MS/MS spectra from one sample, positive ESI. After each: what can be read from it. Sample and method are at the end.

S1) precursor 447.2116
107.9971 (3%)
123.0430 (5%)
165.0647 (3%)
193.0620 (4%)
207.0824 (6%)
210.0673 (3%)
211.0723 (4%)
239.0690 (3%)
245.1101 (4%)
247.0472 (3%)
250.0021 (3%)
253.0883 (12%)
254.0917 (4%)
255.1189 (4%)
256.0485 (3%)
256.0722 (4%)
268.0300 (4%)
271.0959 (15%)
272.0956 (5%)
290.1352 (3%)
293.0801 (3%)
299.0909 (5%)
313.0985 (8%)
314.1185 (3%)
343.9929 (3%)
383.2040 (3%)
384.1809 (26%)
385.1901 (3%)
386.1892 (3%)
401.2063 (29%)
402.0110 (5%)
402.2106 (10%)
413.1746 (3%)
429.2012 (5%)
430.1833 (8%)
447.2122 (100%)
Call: Mass differences fit NH3 to 430.1833, H2O to 429.2012, CH2O2 to 401.2063. Elutes at 142 s.

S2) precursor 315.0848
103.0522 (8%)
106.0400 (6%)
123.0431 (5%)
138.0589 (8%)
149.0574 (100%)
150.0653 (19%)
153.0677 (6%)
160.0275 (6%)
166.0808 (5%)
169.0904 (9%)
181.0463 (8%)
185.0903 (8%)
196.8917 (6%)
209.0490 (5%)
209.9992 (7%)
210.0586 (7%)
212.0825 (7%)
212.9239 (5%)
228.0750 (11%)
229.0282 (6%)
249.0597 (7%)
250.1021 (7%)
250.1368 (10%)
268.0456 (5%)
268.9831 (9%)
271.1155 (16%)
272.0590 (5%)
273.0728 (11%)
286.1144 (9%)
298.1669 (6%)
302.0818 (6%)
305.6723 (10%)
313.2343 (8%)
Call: Ion formula probably C15H16NaO6+. Confidence 0.54. Elutes at 164 s.
Peaks:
123.0431 = C7H7O2+
149.0574 = C7H10NaO2+
181.0463 = C7H10NaO4+
273.0728 = C13H14NaO5+

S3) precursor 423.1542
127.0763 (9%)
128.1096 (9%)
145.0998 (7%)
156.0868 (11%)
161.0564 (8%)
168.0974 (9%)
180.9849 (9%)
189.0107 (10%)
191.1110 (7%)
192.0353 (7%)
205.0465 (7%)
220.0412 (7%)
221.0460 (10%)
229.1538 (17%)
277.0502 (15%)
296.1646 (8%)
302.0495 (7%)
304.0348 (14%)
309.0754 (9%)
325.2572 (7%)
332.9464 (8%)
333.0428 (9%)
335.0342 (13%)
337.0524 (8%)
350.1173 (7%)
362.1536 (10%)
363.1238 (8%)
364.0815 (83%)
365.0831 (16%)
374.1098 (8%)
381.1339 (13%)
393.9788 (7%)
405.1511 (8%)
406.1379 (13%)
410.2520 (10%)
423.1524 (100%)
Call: Mass differences fit C3H9N to 364.0815. Small ions: 127.0763 C7H11O2+. Elutes at 174 s.

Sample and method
Organism: Homo sapiens
MS platform: impact
Study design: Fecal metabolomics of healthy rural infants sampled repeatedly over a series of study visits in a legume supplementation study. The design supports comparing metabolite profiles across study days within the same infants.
Clinical group: healthy
Method: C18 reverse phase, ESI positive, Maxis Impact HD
Time: day 24
Material: feces
Extract: ethanol-water (9:1)
Project: Malawi Legume Study
MassIVE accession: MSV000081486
